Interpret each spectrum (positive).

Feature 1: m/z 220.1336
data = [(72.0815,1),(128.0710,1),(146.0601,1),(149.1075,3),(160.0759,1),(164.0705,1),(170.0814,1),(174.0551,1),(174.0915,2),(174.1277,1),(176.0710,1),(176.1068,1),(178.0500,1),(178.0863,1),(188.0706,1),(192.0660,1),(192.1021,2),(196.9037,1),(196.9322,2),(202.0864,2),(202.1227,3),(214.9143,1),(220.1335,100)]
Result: Likely formula C13H17NO2 ([M+H]+, ion C13H18NO2+). (p = 0.71). It comes off at 1.8 min.
Fragment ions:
- 220.1335 C13H18NO2+ precursor
- 202.1227 C13H16NO+ (H2O lost)
- 192.1021 C11H14NO2+ (C2H4 lost)
- 178.0863 C10H12NO2+ (C3H6 lost)
- 176.1068 C11H14NO+ (C2H4O lost)
- 176.0710 C10H10NO2+ (C3H8 lost)
- 174.1277 C12H16N+ (CH2O2 lost)
- 174.0915 C11H12NO+ (C2H6O lost)
- 164.0705 C9H10NO2+ (C4H8 lost)
- 160.0759 C10H10NO+ (C3H8O lost)
- 146.0601 C9H8NO+ (C4H10O lost)
- 128.0710 C6H10NO2+ (C7H8 lost)
- 72.0815 C4H10N+ (C9H8O2 lost)

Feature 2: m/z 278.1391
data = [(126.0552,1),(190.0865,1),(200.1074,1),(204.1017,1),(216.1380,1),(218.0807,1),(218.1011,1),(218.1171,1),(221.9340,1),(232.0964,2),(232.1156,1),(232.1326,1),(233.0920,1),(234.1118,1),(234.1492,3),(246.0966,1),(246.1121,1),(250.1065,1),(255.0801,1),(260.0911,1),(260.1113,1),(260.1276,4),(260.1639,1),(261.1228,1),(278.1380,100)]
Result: Best ion formula, uncertain: C15H20NO4+. (p = 0.84). It comes off at 1.8 min.
Fragment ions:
- 278.1380 C15H20NO4+ precursor
- 260.1276 C15H18NO3+ (H2O lost)
- 246.1121 C14H16NO3+ (CH4O lost)
- 234.1492 C14H20NO2+ (CO2 lost)
- 232.0964 C13H14NO3+ (C2H6O lost)
- 218.1171 C13H16NO2+ (C2H4O2 lost)
- 218.0807 C12H12NO3+ (C3H8O lost)
- 216.1380 C14H18NO+ (CH2O3 lost)
- 204.1017 C12H14NO2+ (C3H6O2 lost)
- 200.1074 C13H14NO+ (C2H6O3 lost)
- 190.0865 C11H12NO2+ (C4H8O2 lost)
- 126.0552 C6H8NO2+ (C9H12O2 lost)

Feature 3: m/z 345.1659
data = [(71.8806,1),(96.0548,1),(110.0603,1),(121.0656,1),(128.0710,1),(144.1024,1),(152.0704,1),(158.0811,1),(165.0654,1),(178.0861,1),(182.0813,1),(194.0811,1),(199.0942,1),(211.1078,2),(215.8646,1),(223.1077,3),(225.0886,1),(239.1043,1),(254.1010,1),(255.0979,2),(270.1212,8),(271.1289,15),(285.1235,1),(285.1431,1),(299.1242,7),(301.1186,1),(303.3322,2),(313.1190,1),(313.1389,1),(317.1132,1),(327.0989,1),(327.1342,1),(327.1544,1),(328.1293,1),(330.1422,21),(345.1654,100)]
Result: Formula candidates: C15H25N2O7+ 0.89. If right, neutral C15H24N2O7, [M+H]+. Assuming C15H25N2O7+: fragment formulas: 313.1389 C14H21N2O6+, 299.1242 C13H19N2O6+, 271.1289 C12H19N2O5+, 255.0979 C11H15N2O5+, 223.1077 C11H15N2O3+, 211.1078 C10H15N2O3+, 194.0811 C10H12NO3+, 165.0654 C8H9N2O2+, 152.0704 C8H10NO2+, 128.0710 C6H10NO2+. Neutral losses: C2H6O to 299.1242. It comes off at 1.7 min.

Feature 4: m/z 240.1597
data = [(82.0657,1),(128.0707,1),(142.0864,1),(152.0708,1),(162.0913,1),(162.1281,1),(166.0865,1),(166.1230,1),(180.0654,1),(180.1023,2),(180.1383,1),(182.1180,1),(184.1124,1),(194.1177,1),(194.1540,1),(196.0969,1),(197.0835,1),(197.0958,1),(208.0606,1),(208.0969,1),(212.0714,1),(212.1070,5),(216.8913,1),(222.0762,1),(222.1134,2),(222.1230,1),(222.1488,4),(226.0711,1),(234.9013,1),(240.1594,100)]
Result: The ion is C13H22NO3+. (p = 1.00). It comes off at 1.9 min.
Fragment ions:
- 240.1594 C13H22NO3+ precursor
- 222.1488 C13H20NO2+ (H2O lost)
- 196.0969 C10H14NO3+ (C3H8 lost)
- 194.1540 C12H20NO+ (CH2O2 lost)
- 194.1177 C11H16NO2+ (C2H6O lost)
- 182.1180 C10H16NO2+ (C3H6O lost)
- 180.1383 C11H18NO+ (C2H4O2 lost)
- 180.1023 C10H14NO2+ (C3H8O lost)
- 166.1230 C10H16NO+ (C3H6O2 lost)
- 166.0865 C9H12NO2+ (C4H10O lost)
- 162.1281 C11H16N+ (C2H6O3 lost)
- 162.0913 C10H12NO+ (C3H10O2 lost)
- 152.0708 C8H10NO2+ (C5H12O lost)
- 142.0864 C7H12NO2+ (C6H10O lost)
- 128.0707 C6H10NO2+ (C7H12O lost)
- 82.0657 C5H8N+ (C8H14O3 lost)

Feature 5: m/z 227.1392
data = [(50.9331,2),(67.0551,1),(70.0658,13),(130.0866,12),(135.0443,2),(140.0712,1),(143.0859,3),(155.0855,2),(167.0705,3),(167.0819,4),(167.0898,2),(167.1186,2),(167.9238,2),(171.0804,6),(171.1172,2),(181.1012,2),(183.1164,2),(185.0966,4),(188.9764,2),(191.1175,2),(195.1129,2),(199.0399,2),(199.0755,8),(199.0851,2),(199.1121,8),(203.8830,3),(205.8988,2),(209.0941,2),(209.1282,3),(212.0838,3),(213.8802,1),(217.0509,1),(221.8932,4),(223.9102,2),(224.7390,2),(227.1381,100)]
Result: Likely formula C11H18N2O3 ([M+H]+, ion C11H19N2O3+). It comes off at 2.0 min.

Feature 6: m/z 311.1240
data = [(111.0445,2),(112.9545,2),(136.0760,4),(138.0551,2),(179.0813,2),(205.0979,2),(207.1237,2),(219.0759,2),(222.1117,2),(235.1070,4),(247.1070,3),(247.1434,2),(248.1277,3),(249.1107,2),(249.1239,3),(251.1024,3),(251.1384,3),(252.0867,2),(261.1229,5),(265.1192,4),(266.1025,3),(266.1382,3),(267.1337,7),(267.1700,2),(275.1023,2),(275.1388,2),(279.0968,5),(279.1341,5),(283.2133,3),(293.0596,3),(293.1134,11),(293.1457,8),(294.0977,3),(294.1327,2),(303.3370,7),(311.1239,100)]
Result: Likely formula C14H18N2O6 ([M+H]+, ion C14H19N2O6+). It comes off at 1.9 min.

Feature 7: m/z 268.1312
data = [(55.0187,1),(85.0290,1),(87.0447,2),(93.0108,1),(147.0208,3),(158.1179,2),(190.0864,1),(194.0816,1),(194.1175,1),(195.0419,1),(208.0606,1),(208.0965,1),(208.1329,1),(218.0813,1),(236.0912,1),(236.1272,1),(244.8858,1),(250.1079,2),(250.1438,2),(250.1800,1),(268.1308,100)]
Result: By mass alone: 158.1179 C8H16NO2+, 87.0447 C4H7O2+, 85.0290 C4H5O2+. It comes off at 1.8 min.

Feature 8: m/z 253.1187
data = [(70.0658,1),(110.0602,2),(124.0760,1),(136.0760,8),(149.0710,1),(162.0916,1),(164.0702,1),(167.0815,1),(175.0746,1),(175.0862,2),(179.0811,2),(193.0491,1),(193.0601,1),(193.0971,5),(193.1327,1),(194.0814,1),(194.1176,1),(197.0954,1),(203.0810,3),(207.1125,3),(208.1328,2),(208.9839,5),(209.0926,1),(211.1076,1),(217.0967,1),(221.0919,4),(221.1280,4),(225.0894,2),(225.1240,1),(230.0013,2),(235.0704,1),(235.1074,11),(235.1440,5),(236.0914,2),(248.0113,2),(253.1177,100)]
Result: Likely formula C12H16N2O4 ([M+H]+, ion C12H17N2O4+). (p = 0.76). It comes off at 1.8 min.
Fragment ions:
- 253.1177 C12H17N2O4+ precursor
- 236.0914 C12H14NO4+ (NH3 lost)
- 235.1074 C12H15N2O3+ (H2O lost)
- 225.1240 C11H17N2O3+ (CO lost)
- 221.0919 C11H13N2O3+ (CH4O lost)
- 217.0967 C12H13N2O2+ (2 H2O lost)
- 211.1076 C10H15N2O3+ (C2H2O lost)
- 209.0926 C10H13N2O3+ (C2H4O lost)
- 207.1125 C11H15N2O2+ (CH2O2 lost)
- 203.0810 C11H11N2O2+ (CH6O2 lost)
- 194.1176 C11H16NO2+ (CHNO2 lost)
- 194.0814 C10H12NO3+ (C2H5NO lost)
- 193.0971 C10H13N2O2+ (C2H4O2 lost)
- 193.0491 C10H9O4+ (C2H8N2 lost)
- 179.0811 C9H11N2O2+ (C3H6O2 lost)
- 175.0862 C10H11N2O+ (C2H6O3 lost)
- 167.0815 C8H11N2O2+ (C4H6O2 lost)
- 164.0702 C9H10NO2+ (C3H7NO2 lost)
- 162.0916 C10H12NO+ (C2H5NO3 lost)
- 149.0710 C8H9N2O+ (C4H8O3 lost)
- 136.0760 C8H10NO+ (C4H7NO3 lost)
- 124.0760 C7H10NO+ (C5H7NO3 lost)
- 110.0602 C6H8NO+ (C6H9NO3 lost)
- 70.0658 C4H8N+ (C8H9NO4 lost)

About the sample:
Listed for the study as a whole: Synechococcus, environmental samples
Acquired on: Orbitrap QExactive HF
Preparation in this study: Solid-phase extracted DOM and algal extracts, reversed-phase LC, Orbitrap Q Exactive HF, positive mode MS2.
This injection: material: mixture of algal extract and marine DOM
Study: DOM Interlab-LCMS 2021 - lab15
